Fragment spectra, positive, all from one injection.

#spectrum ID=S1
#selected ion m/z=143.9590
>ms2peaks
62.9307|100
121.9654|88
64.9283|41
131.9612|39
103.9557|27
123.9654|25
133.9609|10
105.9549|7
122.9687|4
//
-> Likely inorganic or metal-containing ion. Eluted at 11.4 min.

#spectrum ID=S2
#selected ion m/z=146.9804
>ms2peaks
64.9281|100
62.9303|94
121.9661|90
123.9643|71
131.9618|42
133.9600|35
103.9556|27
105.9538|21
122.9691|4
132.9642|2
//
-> Likely inorganic or metal-containing ion. Eluted at 12.1 min.

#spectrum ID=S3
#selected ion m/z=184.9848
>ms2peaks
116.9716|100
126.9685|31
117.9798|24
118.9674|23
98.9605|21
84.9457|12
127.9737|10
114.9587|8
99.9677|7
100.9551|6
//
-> Likely inorganic or metal-containing ion. Eluted at 11.1 min.

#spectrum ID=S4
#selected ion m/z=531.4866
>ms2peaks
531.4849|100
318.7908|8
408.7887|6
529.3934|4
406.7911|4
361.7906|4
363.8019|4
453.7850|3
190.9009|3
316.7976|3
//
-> Ion formula C32H64N2NaO2+; adduct and structure open. Another ion of the same compound would help confirm this. Eluted at 10.7 min.

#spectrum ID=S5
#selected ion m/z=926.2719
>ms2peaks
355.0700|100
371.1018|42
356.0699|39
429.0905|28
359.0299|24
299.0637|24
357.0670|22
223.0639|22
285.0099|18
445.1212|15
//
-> Likely siloxane background ion. Eluted at 10.9 min.

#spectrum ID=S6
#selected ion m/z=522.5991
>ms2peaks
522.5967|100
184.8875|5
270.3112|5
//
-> Best ion formula, uncertain: C36H76N+. A better scan would help confirm this. Eluted at 9.2 min.

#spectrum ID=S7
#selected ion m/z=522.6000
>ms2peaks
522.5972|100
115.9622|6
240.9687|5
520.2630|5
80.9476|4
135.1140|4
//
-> Likely inorganic or metal-containing ion. Eluted at 11.4 min.

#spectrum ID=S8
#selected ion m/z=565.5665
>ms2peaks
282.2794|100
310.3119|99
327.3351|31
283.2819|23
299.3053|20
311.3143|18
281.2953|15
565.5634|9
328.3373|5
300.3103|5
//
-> [M+H]+ of C36H72N2O2; probably N-[2-(hexadecanoylamino)ethyl]octadecanamide, CCCCCCCCCCCCCCCCCC(=O)NCCNC(=O)CCCCCCCCCCCCCCC or a near isomer. Likely class: Fatty Acyls. Eluted at 10.6 min.
Assigned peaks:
m/z 565.5634 C36H73N2O2+ precursor
m/z 310.3119 C20H40NO+
m/z 299.3053 C18H39N2O+
m/z 282.2794 C18H36NO+
m/z 281.2953 C18H37N2+
Ranked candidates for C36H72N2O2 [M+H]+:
N-[2-(hexadecanoylamino)ethyl]octadecanamide, CCCCCCCCCCCCCCCCCC(=O)NCCNC(=O)CCCCCCCCCCCCCCC (0.73)
not listed (0.27)

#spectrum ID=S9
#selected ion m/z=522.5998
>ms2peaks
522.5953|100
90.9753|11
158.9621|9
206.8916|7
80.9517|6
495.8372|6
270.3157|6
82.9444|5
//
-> Likely inorganic or metal-containing ion. Eluted at 12.1 min.

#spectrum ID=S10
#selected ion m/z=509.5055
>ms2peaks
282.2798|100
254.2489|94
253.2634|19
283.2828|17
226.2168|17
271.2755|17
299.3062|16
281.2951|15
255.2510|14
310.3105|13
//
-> Tentatively N-[2-(tetradecanoylamino)ethyl]hexadecanamide, CCCCCCCCCCCCCCCC(=O)NCCNC(=O)CCCCCCCCCCCCC or a related isomer (C32H64N2O2, [M+H]+). Likely class: Fatty Acyls. Eluted at 10.7 min.
Assigned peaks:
m/z 310.3105 C20H40NO+ loss of C12H25NO
m/z 299.3062 C18H39N2O+
m/z 282.2798 C18H36NO+
m/z 281.2951 C18H37N2+
m/z 271.2755 C16H35N2O+
m/z 254.2489 C16H32NO+
m/z 253.2634 C16H33N2+
m/z 226.2168 C14H28NO+
Ranked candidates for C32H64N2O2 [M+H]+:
N-[2-(tetradecanoylamino)ethyl]hexadecanamide, CCCCCCCCCCCCCCCC(=O)NCCNC(=O)CCCCCCCCCCCCC (0.50)
not listed (0.50)

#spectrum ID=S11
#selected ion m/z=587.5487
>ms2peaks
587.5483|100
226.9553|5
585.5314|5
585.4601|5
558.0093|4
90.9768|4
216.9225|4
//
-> Likely inorganic or metal-containing ion. Eluted at 11.8 min.

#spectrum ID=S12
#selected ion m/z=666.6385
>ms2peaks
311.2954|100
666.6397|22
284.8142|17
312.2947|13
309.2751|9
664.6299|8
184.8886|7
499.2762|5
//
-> Tentative formulas, best first: C42H84NO4+, score 0.27. Eluted at 9.8 min.

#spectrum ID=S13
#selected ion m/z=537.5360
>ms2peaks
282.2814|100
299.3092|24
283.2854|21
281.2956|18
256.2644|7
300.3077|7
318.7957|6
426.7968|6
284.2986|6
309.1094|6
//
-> Ion formula C34H69N2O2+; adduct and structure open. Eluted at 9.5 min.

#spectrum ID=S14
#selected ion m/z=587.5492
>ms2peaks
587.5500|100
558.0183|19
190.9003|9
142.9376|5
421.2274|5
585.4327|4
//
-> Ion formula C36H72N2NaO2+; adduct and structure open. Another ion of the same compound would help confirm this. Eluted at 10.6 min.

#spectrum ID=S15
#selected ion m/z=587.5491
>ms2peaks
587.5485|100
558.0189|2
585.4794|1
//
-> Ion formula C36H72N2NaO2+; adduct and structure open. Another ion of the same compound would help confirm this. Eluted at 10.1 min.

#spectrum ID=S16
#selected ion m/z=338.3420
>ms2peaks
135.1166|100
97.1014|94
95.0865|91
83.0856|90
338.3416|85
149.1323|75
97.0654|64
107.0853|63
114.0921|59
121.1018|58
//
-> Ion C22H44NO+, likely [M+H]+ of C22H43NO; structure open. Likely class: Fatty Acyls. Eluted at 9.3 min.
Assigned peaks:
m/z 338.3416 C22H44NO+ precursor
m/z 149.1323 C11H17+ loss of C11H27NO
m/z 135.1166 C10H15+
m/z 121.1018 C9H13+
m/z 114.0921 C6H12NO+
m/z 107.0853 C8H11+
m/z 97.1014 C7H13+
m/z 97.0654 C6H9O+
m/z 95.0865 C7H11+
m/z 83.0856 C6H11+

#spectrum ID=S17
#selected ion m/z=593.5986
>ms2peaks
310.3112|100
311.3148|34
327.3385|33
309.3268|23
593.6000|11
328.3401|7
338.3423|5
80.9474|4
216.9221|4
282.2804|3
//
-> Best ion formula, uncertain: C38H77N2O2+. This spectrum alone may not be enough to confirm it. Eluted at 12.1 min.
Assigned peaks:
m/z 593.6000 C38H77N2O2+ precursor
m/z 338.3423 C22H44NO+
m/z 327.3385 C20H43N2O+
m/z 310.3112 C20H40NO+
m/z 309.3268 C20H41N2+
Ranked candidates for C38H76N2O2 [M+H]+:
CCCCCCCCCCCCCCCCCC(=O)NCCNC(=O)CCCCCCCCCCCCCCCCC (0.52)
N-(2-aminoethyl)-N-octadecanoyloctadecanamide, CCCCCCCCCCCCCCCCCC(=O)N(CCN)C(=O)CCCCCCCCCCCCCCCCC (0.03)
not listed (0.45)

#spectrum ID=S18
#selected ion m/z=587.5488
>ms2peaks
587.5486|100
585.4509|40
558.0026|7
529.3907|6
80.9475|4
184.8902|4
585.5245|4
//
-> Likely inorganic or metal-containing ion. A better scan would help confirm this. Eluted at 11.1 min.

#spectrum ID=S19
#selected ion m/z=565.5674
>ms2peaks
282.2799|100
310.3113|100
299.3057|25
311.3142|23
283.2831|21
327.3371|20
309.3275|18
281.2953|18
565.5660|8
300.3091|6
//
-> [M+H]+ of C36H72N2O2; probably N-[2-(hexadecanoylamino)ethyl]octadecanamide, CCCCCCCCCCCCCCCCCC(=O)NCCNC(=O)CCCCCCCCCCCCCCC or a near isomer. Likely class: Fatty Acyls. Eluted at 10.1 min.
Assigned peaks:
m/z 565.5660 C36H73N2O2+ precursor
m/z 327.3371 C20H43N2O+
m/z 310.3113 C20H40NO+
m/z 309.3275 C20H41N2+
m/z 299.3057 C18H39N2O+
m/z 282.2799 C18H36NO+
m/z 281.2953 C18H37N2+
Ranked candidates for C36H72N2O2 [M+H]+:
N-[2-(hexadecanoylamino)ethyl]octadecanamide, CCCCCCCCCCCCCCCCCC(=O)NCCNC(=O)CCCCCCCCCCCCCCC (0.73)
not listed (0.27)

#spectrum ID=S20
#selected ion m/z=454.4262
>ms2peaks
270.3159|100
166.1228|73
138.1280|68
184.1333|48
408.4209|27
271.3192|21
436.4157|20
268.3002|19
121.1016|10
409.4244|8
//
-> Tentatively 10-(octadecylamino)-10-oxodecanoic acid, CCCCCCCCCCCCCCCCCCNC(=O)CCCCCCCCC(=O)O or a related isomer (C28H55NO3, [M+H]+). Likely class: Fatty Acyls. Eluted at 9.3 min.
Assigned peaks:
m/z 436.4157 C28H54NO2+ loss of H2O
m/z 408.4209 C27H54NO+ loss of CH2O2
m/z 270.3159 C18H40N+ loss of C10H16O3
m/z 268.3002 C18H38N+ loss of C10H18O3
m/z 184.1333 C10H18NO2+
m/z 166.1228 C10H16NO+
m/z 138.1280 C9H16N+
m/z 121.1016 C9H13+
Ranked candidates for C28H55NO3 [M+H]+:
10-(octadecylamino)-10-oxodecanoic acid, CCCCCCCCCCCCCCCCCCNC(=O)CCCCCCCCC(=O)O (0.69)
not listed (0.31)

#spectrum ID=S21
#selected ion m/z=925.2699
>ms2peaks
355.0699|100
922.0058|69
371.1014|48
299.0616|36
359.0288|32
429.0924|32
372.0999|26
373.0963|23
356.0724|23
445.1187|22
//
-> Likely siloxane background ion. Eluted at 11.0 min.

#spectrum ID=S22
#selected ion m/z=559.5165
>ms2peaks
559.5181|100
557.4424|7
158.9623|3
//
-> Likely inorganic or metal-containing ion. A better scan would help confirm this. Eluted at 11.5 min.

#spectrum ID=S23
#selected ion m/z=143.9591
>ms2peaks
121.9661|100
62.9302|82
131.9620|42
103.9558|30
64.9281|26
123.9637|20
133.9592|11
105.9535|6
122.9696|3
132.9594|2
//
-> Likely inorganic or metal-containing ion. Eluted at 11.9 min.

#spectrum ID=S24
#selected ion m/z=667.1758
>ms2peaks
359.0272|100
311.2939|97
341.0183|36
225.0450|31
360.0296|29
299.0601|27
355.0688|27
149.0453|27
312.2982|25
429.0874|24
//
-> Likely siloxane background ion. Eluted at 9.6 min.

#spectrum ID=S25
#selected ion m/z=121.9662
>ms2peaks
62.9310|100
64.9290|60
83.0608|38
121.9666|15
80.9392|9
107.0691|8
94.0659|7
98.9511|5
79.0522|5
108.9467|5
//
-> Likely inorganic or metal-containing ion. Eluted at 12.1 min.

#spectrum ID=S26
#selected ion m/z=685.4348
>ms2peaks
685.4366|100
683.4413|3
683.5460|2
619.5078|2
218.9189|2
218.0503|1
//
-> Ion formula C42H63NaO4P+; adduct and structure open. Another ion of the same compound would help confirm this. Eluted at 11.3 min.

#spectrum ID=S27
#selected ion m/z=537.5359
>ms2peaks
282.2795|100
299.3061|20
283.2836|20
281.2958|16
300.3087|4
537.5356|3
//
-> Tentatively N-[2-(hexadecanoylamino)ethyl]hexadecanamide, CCCCCCCCCCCCCCCC(=O)NCCNC(=O)CCCCCCCCCCCCCCC or a related isomer (C34H68N2O2, [M+H]+). Likely class: Fatty Acyls. Eluted at 11.6 min.
Assigned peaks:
m/z 537.5356 C34H69N2O2+ precursor
m/z 299.3061 C18H39N2O+
m/z 282.2795 C18H36NO+
m/z 281.2958 C18H37N2+
Ranked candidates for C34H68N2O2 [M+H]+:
N-[2-(hexadecanoylamino)ethyl]hexadecanamide, CCCCCCCCCCCCCCCC(=O)NCCNC(=O)CCCCCCCCCCCCCCC (0.68)
not listed (0.32)

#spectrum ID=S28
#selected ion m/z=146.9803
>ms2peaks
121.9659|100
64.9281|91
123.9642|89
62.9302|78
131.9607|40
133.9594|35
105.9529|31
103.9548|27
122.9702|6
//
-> Likely inorganic or metal-containing ion. Eluted at 11.6 min.

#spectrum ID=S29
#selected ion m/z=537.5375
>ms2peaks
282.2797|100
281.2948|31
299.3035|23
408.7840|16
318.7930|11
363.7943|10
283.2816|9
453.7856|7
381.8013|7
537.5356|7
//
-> Tentatively N-[2-(hexadecanoylamino)ethyl]hexadecanamide, CCCCCCCCCCCCCCCC(=O)NCCNC(=O)CCCCCCCCCCCCCCC or a related isomer (C34H68N2O2, [M+H]+). Likely class: Fatty Acyls. Eluted at 10.1 min.
Assigned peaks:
m/z 537.5356 C34H69N2O2+ precursor
m/z 282.2797 C18H36NO+
m/z 281.2948 C18H37N2+
Ranked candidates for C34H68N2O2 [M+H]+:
N-[2-(hexadecanoylamino)ethyl]hexadecanamide, CCCCCCCCCCCCCCCC(=O)NCCNC(=O)CCCCCCCCCCCCCCC (0.64)
not listed (0.36)

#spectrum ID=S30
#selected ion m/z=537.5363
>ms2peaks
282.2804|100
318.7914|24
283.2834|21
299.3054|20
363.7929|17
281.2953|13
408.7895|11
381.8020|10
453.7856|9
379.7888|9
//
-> Tentatively N-[2-(hexadecanoylamino)ethyl]hexadecanamide, CCCCCCCCCCCCCCCC(=O)NCCNC(=O)CCCCCCCCCCCCCCC or a related isomer (C34H68N2O2, [M+H]+). Likely class: Fatty Acyls. Eluted at 10.6 min.
Assigned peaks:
m/z 299.3054 C18H39N2O+
m/z 282.2804 C18H36NO+
m/z 281.2953 C18H37N2+
Ranked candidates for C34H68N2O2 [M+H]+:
N-[2-(hexadecanoylamino)ethyl]hexadecanamide, CCCCCCCCCCCCCCCC(=O)NCCNC(=O)CCCCCCCCCCCCCCC (0.63)
not listed (0.37)

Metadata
Species: Acinonyx jubatus
MS platform: maXis
Preparation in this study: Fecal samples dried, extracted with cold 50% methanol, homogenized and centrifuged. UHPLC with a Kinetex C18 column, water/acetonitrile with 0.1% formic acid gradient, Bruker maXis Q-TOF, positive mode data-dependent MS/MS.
Method: C18 UHPLC, maXis Q-TOF, positive mode
Treatment: diet transition phase 2
Material: feces
Extract: 50% methanol
Project: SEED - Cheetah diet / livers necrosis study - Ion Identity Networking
Tags: cheetah, liver, diet, food, fecal
